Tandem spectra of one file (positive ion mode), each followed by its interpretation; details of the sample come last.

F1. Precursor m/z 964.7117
"89.0603","100" (C4H9O2+)
"113.0601","66" (C6H9O2+)
"299.0616","55"
"87.0447","38" (C4H7O2+)
"117.0913","32" (C6H13O2+)
"133.0860","31"
"81.0705","23" (C6H9+)
"95.0861","23" (C7H11+)
"105.0339","23" (C7H5O+)
"353.2657","20"
"91.0584","17"
"115.0757","17" (C6H11O2+)
"71.0863","16" (C5H11+)
"313.2732","15" (C19H37O3+)
"101.0602","15" (C5H9O2+)
"73.0291","15" (C3H5O2+)
"99.0809","13" (C6H11O+)
"85.1018","13" (C6H13+)
Result: Ion formula probably C48H102NO17+. The call may need more than this one scan. Estimated probability 0.64. Elutes at 37.3 min.
Possible structures for C48H98O17 [M+NH4]+ (probability): CCCCCCCCCCOCC(C)OCC(C)OCC(C)OCC(C)OCC(C)OCC(C)OCCOCCOCCOCCOCCOCCOCCOCCOCCOCCO (in silico), p=10% | not listed, p=90%

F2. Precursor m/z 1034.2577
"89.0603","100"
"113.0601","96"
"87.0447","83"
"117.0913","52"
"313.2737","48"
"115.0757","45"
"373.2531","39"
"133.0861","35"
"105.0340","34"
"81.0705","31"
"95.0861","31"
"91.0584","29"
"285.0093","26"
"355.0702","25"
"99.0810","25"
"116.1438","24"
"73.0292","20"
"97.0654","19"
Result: Fragments with one fitting formula: 116.1438 C7H18N+, 89.0603 C4H9O2+, 87.0447 C4H7O2+, 81.0705 C6H9+, 73.0292 C3H5O2+. Possible markers: 89.0603 (polyethylene glycol unit). No confident formula. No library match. Elutes at 37.4 min.

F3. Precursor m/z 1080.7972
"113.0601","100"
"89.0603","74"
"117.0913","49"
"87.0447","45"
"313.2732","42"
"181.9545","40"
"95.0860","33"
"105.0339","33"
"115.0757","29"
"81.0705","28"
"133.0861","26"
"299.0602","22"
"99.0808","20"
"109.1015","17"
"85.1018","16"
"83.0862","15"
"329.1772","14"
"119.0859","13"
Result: Fragments with one fitting formula: 89.0603 C4H9O2+, 87.0447 C4H7O2+, 85.1018 C6H13+, 83.0862 C6H11+, 81.0705 C6H9+. Possible markers: 89.0603 (polyethylene glycol unit). No confident formula. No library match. Elutes at 37.4 min.

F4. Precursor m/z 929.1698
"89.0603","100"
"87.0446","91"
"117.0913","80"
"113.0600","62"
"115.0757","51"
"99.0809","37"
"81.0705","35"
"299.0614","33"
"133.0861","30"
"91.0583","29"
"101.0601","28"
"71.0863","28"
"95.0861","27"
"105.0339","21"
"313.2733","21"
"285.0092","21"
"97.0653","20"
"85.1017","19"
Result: Fragments with one fitting formula: 89.0603 C4H9O2+, 87.0446 C4H7O2+, 85.1017 C6H13+, 81.0705 C6H9+, 71.0863 C5H11+. Possible markers: 89.0603 (polyethylene glycol unit). No confident formula. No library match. Elutes at 37.4 min.

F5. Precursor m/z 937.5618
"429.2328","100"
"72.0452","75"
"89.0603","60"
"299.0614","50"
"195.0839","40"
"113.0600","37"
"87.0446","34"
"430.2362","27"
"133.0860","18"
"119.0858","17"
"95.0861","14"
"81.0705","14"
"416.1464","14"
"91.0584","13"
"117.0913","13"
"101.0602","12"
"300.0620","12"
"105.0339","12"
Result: Fragments with one fitting formula: 89.0603 C4H9O2+, 87.0446 C4H7O2+, 81.0705 C6H9+, 72.0452 C3H6NO+. Possible markers: 89.0603 (polyethylene glycol unit). No confident formula. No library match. Elutes at 37.5 min.

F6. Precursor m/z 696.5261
"171.1379","100" (C10H19O2+)
"227.2004","97" (C14H27O2+)
"59.0500","16" (C3H7O+)
"228.2038","15"
"172.1413","10"
"199.1692","8" (C12H23O2+)
"89.0603","6" (C4H9O2+)
"57.0707","5" (C4H9+)
Result: [M+NH4]+ of C36H70O11; a weak lead is CCCCCCCCCCCC(=O)OCCOCCOCCOCCOCCOCCOCCOCCOC(=O)CCCCCCC or something close to it. Class: Fatty Acyls. Estimated probability 0.53. Elutes at 37.5 min.
Possible structures for C36H70O11 [M+NH4]+ (probability): CCCCCCCCCCCC(=O)OCCOCCOCCOCCOCCOCCOCCOCCOC(=O)CCCCCCC, p=36% | CCCCCCCCCCCC(=O)OCCOCCOCCOCCOCCOCCOCCOCCOC(=O)C(CC)CCCC, p=13% | not listed, p=51%

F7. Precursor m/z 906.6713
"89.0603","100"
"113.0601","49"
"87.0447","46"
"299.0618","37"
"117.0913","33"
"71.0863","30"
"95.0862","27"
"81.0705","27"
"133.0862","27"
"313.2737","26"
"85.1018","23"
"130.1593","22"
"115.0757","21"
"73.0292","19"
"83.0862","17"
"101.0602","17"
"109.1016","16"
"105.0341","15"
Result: Fragments with one fitting formula: 130.1593 C8H20N+, 89.0603 C4H9O2+, 87.0447 C4H7O2+, 85.1018 C6H13+, 83.0862 C6H11+, 81.0705 C6H9+, 73.0292 C3H5O2+, 71.0863 C5H11+. Possible markers: 89.0603 (polyethylene glycol unit). No confident formula. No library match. Elutes at 37.5 min.

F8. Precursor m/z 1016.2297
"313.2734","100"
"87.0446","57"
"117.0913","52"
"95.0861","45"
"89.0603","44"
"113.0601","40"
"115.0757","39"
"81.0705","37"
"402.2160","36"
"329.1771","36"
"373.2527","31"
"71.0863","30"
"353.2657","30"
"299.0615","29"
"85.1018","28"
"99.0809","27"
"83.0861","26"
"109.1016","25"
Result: Fragments with one fitting formula: 89.0603 C4H9O2+, 87.0446 C4H7O2+, 85.1018 C6H13+, 83.0861 C6H11+, 81.0705 C6H9+, 71.0863 C5H11+. Possible markers: 89.0603 (polyethylene glycol unit). No confident formula. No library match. Elutes at 37.5 min.

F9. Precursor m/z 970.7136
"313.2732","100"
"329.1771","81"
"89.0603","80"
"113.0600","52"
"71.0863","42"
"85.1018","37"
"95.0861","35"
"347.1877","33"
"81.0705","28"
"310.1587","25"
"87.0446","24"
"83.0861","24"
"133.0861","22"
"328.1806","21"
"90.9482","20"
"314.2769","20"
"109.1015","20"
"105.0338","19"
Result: Fragments with one fitting formula: 89.0603 C4H9O2+, 87.0446 C4H7O2+, 85.1018 C6H13+, 83.0861 C6H11+, 81.0705 C6H9+, 71.0863 C5H11+. Possible markers: 89.0603 (polyethylene glycol unit). No confident formula. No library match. Elutes at 37.5 min.

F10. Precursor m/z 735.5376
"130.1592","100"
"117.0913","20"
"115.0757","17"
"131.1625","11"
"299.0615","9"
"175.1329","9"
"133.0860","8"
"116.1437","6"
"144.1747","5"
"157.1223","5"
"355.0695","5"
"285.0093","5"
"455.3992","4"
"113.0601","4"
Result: Fragments with one fitting formula: 144.1747 C9H22N+, 130.1592 C8H20N+, 116.1437 C7H18N+. No confident formula. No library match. Elutes at 37.5 min.

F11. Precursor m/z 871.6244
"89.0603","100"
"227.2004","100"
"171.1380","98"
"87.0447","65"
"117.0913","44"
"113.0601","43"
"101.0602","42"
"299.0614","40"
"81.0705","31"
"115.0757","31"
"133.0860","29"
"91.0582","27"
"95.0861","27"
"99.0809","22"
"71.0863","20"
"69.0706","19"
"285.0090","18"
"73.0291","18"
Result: Fragments with one fitting formula: 89.0603 C4H9O2+, 87.0447 C4H7O2+, 81.0705 C6H9+, 73.0291 C3H5O2+, 71.0863 C5H11+, 69.0706 C5H9+. Possible markers: 89.0603 (polyethylene glycol unit). No confident formula. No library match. Elutes at 37.6 min.

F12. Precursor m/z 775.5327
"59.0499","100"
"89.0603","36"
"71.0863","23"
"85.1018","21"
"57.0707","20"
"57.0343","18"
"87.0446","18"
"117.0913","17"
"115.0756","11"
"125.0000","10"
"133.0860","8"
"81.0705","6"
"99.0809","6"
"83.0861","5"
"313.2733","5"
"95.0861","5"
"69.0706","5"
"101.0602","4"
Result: Fragments with one fitting formula: 89.0603 C4H9O2+, 87.0446 C4H7O2+, 85.1018 C6H13+, 83.0861 C6H11+, 71.0863 C5H11+, 59.0499 C3H7O+, 57.0707 C4H9+, 57.0343 C3H5O+. Possible markers: 89.0603 (polyethylene glycol unit). No confident formula. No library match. Elutes at 37.6 min.

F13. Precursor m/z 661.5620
"71.0863","100" (C5H11+)
"57.0707","98" (C4H9+)
"95.0861","77" (C7H11+)
"85.1018","76" (C6H13+)
"313.2734","62" (C19H37O3+)
"81.0705","45" (C6H9+)
"109.1015","43" (C8H13+)
"59.0500","40" (C3H7O+)
"83.0861","40" (C6H11+)
"89.0603","28"
"97.1017","25" (C7H13+)
"69.0707","23" (C5H9+)
"67.0550","21" (C5H7+)
"123.1170","20" (C9H15+)
"57.0344","14" (C3H5O+)
"314.2769","13"
"87.0447","13" (C4H7O2+)
"239.2365","12" (C16H31O+)
Result: Ion formula probably C38H77O8+. Estimated probability 0.78. Elutes at 37.7 min.

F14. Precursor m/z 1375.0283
"313.2733","100" (C19H37O3+)
"329.1767","78" (C20H25O4+)
"113.0600","40" (C6H9O2+)
"347.1877","40" (C20H27O5+)
"314.2767","23"
"310.1581","21"
"151.9765","19"
"308.1422","17"
"330.1800","17"
"311.1644","17" (C20H23O3+)
"342.1483","13" (C23H20NO2+)
"95.0860","13" (C7H11+)
"385.2018","12" (C23H29O5+)
"105.0339","11" (C7H5O+)
"403.2125","11" (C23H31O6+)
"402.2059","10" (C26H28NO3+)
"109.1016","9" (C8H13+)
"131.9870","9"
Result: [2M+NH4]+ of C36H70O11; a weak lead is CCCCCCCCCCCC(=O)OCCOCCOCCOCCOCCOCCOCCOCCOC(=O)CCCCCCC or something close to it. Class: Fatty Acyls. Another ion of the same compound would help confirm this. Estimated probability 0.53. Elutes at 37.7 min.

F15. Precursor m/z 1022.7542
"313.2733","100" (C19H37O3+)
"95.0861","84" (C7H11+)
"113.0600","65" (C6H9O2+)
"405.2141","60" (C19H33O9+)
"89.0603","60" (C4H9O2+)
"71.0863","55" (C5H11+)
"85.1018","54" (C6H13+)
"81.0705","54" (C6H9+)
"407.2101","48" (C22H31O7+)
"109.1016","47" (C8H13+)
"83.0861","41" (C6H11+)
"299.0616","36"
"241.0213","35" (C6H9O10+)
"87.0446","32" (C4H7O2+)
"117.0912","30" (C6H13O2+)
"314.2766","30"
"123.1170","26" (C9H15+)
"239.2368","25" (C16H31O+)
Result: Ion formula probably C51H108NO18+. The call may need more than this one scan. Estimated probability 0.61. Elutes at 37.7 min.

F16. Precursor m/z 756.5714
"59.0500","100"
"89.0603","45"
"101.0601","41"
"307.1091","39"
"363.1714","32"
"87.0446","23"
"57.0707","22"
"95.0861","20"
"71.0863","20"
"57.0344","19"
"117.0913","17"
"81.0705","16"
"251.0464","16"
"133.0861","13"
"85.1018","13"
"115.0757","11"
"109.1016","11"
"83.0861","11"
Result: Fragments with one fitting formula: 89.0603 C4H9O2+, 87.0446 C4H7O2+, 85.1018 C6H13+, 83.0861 C6H11+, 71.0863 C5H11+, 59.0500 C3H7O+, 57.0707 C4H9+, 57.0344 C3H5O+. Possible markers: 89.0603 (polyethylene glycol unit). No confident formula. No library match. Elutes at 37.8 min.

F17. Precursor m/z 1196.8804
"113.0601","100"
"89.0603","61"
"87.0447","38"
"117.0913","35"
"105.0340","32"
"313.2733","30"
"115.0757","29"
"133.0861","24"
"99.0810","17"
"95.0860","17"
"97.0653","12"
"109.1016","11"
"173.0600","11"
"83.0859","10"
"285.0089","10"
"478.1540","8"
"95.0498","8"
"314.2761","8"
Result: Fragments with one fitting formula: 89.0603 C4H9O2+, 87.0447 C4H7O2+, 83.0859 C6H11+. Possible markers: 89.0603 (polyethylene glycol unit). No confident formula. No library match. Elutes at 37.8 min.

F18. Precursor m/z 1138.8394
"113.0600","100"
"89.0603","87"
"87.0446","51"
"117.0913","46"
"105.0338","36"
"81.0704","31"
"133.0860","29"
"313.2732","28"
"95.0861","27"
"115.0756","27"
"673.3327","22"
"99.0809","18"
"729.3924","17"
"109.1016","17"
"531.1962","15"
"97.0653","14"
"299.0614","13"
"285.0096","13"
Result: Fragments with one fitting formula: 89.0603 C4H9O2+, 87.0446 C4H7O2+. Possible markers: 89.0603 (polyethylene glycol unit). No confident formula. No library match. Elutes at 37.8 min.

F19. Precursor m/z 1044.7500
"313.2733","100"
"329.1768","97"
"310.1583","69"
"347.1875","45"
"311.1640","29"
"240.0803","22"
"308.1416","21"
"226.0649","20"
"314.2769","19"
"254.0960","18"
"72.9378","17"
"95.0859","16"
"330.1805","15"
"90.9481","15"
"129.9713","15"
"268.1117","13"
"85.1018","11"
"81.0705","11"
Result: Fragments with one fitting formula: 85.1018 C6H13+, 81.0705 C6H9+. No confident formula. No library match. Elutes at 37.8 min.

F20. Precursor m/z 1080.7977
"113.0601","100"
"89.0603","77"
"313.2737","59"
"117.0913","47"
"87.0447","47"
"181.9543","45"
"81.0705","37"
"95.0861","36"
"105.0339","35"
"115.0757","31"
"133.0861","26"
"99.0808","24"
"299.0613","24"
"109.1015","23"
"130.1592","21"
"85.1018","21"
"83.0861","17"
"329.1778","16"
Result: Fragments with one fitting formula: 130.1592 C8H20N+, 89.0603 C4H9O2+, 87.0447 C4H7O2+, 85.1018 C6H13+, 83.0861 C6H11+, 81.0705 C6H9+. Possible markers: 89.0603 (polyethylene glycol unit). No confident formula. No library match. Elutes at 37.8 min.

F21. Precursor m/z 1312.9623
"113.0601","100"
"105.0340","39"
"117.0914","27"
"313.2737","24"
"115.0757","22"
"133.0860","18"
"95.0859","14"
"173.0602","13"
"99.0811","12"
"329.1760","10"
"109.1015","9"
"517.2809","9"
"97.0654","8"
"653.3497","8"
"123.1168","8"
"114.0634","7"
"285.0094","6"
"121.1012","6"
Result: No confident formula. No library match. Elutes at 37.8 min.

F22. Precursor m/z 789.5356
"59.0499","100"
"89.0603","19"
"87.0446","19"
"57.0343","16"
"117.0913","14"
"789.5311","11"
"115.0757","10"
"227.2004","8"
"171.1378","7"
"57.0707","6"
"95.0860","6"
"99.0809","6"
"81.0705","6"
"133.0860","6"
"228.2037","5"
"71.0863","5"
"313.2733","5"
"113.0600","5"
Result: Fragments with one fitting formula: 89.0603 C4H9O2+, 87.0446 C4H7O2+, 81.0705 C6H9+, 71.0863 C5H11+, 59.0499 C3H7O+, 57.0707 C4H9+, 57.0343 C3H5O+. Possible markers: 89.0603 (polyethylene glycol unit). No confident formula. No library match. Elutes at 37.8 min.

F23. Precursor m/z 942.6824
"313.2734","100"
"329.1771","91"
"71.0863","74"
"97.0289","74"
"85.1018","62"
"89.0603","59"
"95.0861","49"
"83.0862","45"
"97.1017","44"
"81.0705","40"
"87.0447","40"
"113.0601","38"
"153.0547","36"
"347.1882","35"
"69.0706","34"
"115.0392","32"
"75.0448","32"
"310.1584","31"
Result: Fragments with one fitting formula: 97.1017 C7H13+, 89.0603 C4H9O2+, 87.0447 C4H7O2+, 85.1018 C6H13+, 83.0862 C6H11+, 81.0705 C6H9+, 75.0448 C3H7O2+, 71.0863 C5H11+, 69.0706 C5H9+. Possible markers: 89.0603 (polyethylene glycol unit). No confident formula. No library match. Elutes at 37.8 min.

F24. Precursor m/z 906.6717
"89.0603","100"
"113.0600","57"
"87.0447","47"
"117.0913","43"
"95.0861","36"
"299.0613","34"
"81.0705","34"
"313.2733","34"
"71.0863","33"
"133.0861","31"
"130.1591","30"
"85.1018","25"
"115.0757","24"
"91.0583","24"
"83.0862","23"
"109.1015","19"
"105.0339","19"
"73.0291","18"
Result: Fragments with one fitting formula: 130.1591 C8H20N+, 89.0603 C4H9O2+, 87.0447 C4H7O2+, 85.1018 C6H13+, 83.0862 C6H11+, 81.0705 C6H9+, 73.0291 C3H5O2+, 71.0863 C5H11+. Possible markers: 89.0603 (polyethylene glycol unit). No confident formula. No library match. Elutes at 37.8 min.

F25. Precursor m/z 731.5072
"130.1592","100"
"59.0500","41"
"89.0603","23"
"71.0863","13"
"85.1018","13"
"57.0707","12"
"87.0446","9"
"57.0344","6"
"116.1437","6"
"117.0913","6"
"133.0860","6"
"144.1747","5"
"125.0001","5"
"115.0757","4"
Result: Fragments with one fitting formula: 144.1747 C9H22N+, 130.1592 C8H20N+, 116.1437 C7H18N+, 89.0603 C4H9O2+, 87.0446 C4H7O2+, 85.1018 C6H13+, 71.0863 C5H11+, 59.0500 C3H7O+, 57.0707 C4H9+, 57.0344 C3H5O+. Possible markers: 89.0603 (polyethylene glycol unit). No confident formula. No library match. Elutes at 37.9 min.

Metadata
Sample origin: Theonella swinhoei
MS platform: Q Exactive
Strain: yellow chemotype
Dataset: Theonella swinhoei (yellow chemotype) and Entotheonella enriched cell fractions
Repository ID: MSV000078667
